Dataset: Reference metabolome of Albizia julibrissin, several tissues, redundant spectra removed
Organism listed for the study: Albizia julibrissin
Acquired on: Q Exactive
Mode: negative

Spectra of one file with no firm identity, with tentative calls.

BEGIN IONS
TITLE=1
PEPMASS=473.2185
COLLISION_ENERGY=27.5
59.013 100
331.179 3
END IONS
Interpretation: Ion formula probably C26H33O8-.

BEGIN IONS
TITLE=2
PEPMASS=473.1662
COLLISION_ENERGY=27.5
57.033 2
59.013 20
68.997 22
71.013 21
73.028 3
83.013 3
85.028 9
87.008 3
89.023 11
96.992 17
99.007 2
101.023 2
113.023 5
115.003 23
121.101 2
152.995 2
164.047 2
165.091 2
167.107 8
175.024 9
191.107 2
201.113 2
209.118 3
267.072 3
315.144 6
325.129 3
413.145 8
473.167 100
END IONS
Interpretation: Composition C21H29O12-; not identified further.

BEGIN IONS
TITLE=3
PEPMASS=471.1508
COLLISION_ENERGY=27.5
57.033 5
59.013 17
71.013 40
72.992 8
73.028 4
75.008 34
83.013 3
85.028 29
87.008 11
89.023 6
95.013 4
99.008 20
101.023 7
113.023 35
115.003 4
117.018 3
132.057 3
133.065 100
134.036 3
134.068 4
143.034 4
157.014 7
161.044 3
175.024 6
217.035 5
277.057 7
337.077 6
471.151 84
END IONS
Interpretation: Likely formula C21H28O12 ([M-H]-, ion C21H27O12-).

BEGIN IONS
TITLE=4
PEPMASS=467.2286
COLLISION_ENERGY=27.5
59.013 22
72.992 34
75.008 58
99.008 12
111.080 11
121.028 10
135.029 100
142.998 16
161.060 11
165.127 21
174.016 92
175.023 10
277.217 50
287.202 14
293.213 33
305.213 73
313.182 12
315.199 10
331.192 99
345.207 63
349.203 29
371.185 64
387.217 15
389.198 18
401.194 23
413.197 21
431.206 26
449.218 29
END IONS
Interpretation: Likely formula C24H36O9 ([M-H]-, ion C24H35O9-). Confidence 0.83.
Peaks:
  m/z 449.218 C24H33O8-
  m/z 413.197 C24H29O6-
  m/z 389.198 C22H29O6-
  m/z 387.217 C23H31O5-
  m/z 349.203 C20H29O5-
  m/z 345.207 C21H29O4-
  m/z 331.192 C20H27O4-
  m/z 305.213 C19H29O3-
  m/z 293.213 C18H29O3-
  m/z 287.202 C19H27O2-
  m/z 277.217 C18H29O2-
  m/z 174.016 C6H6O6-•
  m/z 142.998 C5H3O5-
  m/z 135.029 C4H7O5-

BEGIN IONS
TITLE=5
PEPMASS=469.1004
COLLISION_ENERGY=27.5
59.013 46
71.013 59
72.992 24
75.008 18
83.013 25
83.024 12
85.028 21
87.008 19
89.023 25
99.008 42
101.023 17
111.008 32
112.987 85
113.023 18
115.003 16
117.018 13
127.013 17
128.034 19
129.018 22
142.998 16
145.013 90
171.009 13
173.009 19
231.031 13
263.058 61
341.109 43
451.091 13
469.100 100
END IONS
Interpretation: Losses from the precursor: H2O to 451.091.

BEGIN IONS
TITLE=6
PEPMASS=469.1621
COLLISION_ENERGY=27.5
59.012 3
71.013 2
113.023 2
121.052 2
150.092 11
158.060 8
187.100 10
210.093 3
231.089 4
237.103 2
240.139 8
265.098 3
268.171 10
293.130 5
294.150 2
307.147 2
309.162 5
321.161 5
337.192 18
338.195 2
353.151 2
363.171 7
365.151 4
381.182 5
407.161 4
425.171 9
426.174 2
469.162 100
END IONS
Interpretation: Losses from the precursor: C6H8O6 to 293.130. Small ions: 121.052 C5H5N4-.

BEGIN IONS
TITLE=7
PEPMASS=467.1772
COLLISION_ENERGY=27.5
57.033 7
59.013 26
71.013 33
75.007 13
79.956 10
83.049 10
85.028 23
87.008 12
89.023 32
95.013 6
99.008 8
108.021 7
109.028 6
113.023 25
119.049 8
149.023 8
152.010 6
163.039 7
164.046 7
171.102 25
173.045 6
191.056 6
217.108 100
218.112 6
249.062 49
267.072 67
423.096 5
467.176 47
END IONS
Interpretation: Small ions: 164.046 C7H6N3O2-, 108.021 C4H2N3O-.

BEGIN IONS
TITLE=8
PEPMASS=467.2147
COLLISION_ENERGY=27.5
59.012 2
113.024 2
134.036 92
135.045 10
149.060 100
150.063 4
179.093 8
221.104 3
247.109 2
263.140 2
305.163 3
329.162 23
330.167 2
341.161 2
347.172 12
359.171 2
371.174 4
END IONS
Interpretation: Tentative formulas, best first: C21H31N4O8- (88% of fragment height).

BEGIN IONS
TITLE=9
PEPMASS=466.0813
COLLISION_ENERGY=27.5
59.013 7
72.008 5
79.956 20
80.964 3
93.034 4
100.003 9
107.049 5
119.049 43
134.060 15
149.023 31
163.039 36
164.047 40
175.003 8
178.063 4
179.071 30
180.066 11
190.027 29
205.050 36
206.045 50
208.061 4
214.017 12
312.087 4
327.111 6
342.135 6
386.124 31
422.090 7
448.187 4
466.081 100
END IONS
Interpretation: Losses from the precursor: SO3 to 386.124.

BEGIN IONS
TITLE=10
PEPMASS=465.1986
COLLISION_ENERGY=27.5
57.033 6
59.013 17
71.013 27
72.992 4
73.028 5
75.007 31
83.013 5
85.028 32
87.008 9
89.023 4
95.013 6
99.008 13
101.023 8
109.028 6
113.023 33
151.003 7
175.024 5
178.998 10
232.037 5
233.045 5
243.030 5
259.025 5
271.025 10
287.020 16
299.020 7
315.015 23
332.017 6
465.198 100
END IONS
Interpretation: Tentative formulas, best first: C21H29N4O8- (76% of fragment height).

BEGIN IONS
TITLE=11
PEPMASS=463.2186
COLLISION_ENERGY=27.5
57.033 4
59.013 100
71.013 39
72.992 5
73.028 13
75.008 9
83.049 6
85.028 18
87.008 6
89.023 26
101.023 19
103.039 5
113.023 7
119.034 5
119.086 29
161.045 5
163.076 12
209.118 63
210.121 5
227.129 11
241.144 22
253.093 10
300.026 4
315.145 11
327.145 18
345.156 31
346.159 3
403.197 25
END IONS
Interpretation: Composition C21H35O11-; not identified further.

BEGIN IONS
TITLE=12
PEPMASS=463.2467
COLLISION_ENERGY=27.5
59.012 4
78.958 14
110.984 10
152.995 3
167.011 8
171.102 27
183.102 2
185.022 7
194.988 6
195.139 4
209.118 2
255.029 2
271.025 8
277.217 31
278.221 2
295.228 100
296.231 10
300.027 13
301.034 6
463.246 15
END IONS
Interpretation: Likely formula C22H41O8P ([M-H]-, ion C22H40O8P-). Confidence 0.80.
Structure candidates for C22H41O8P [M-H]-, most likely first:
  CCCCCC1OC1CC=CCCCCCCCC(=O)OCC(O)COP(=O)(O)OC (in silico), p=0.17
  CCCCCC(O)C=CC=CCCCCCCCC(=O)OC(CO)COP(=O)(O)OC (in silico), p=0.03
  not listed, p=0.80
Peaks:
  m/z 463.246 C22H40O8P- precursor
  m/z 295.228 C18H31O3-
  m/z 277.217 C18H29O2-
  m/z 185.022 C4H10O6P-
  m/z 171.102 C9H15O3-
  m/z 167.011 C4H8O5P-

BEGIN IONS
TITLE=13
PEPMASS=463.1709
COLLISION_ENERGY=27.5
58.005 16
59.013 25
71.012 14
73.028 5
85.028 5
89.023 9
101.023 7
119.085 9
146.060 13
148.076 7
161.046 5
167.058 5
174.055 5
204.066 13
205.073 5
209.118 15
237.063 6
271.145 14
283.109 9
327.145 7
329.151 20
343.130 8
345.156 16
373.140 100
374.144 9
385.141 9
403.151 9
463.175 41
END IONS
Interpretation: Ion formula probably C22H27N2O9-. Confidence 0.59.
Peaks:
  m/z 463.175 C22H27N2O9- precursor
  m/z 403.151 C20H23N2O7-
  m/z 385.141 C20H21N2O6-
  m/z 373.140 C19H21N2O6-
  m/z 343.130 C18H19N2O5-
  m/z 329.151 C18H21N2O4-
  m/z 327.145 C16H23O7-
  m/z 283.109 C16H15N2O3-
  m/z 271.145 C16H19N2O2-
  m/z 209.118 C12H17O3-
  m/z 204.066 C11H10NO3-
  m/z 174.055 C10H8NO2-
  m/z 161.046 C6H9O5-
  m/z 146.060 C9H8NO-

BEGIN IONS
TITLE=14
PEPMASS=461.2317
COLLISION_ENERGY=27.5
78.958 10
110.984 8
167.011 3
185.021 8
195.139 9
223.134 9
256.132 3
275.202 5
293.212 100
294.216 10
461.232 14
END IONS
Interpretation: Likely formula C22H39O8P ([M-H]-, ion C22H38O8P-). Class: Glycerophospholipids. Confidence 0.86.
Structure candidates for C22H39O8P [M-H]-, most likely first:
  CCC=CCC1OC1CC=CCCCCCCCC(=O)OCC(O)COP(=O)(O)OC (in silico), p=0.15
  CCCCCC(=O)C=CC=CCCCCCCCC(=O)OCC(O)COP(=O)(O)OC (in silico), p=0.07
  not listed, p=0.78
Peaks:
  m/z 461.232 C22H38O8P- precursor
  m/z 293.212 C18H29O3-
  m/z 275.202 C18H27O2-
  m/z 223.134 C13H19O3-
  m/z 195.139 C12H19O2-
  m/z 185.021 C4H10O6P-

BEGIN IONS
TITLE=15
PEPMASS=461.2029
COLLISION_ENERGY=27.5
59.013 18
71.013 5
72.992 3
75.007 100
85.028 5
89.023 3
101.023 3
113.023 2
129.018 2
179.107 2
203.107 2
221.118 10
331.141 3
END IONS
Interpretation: Composition C21H33O11-; not identified further.
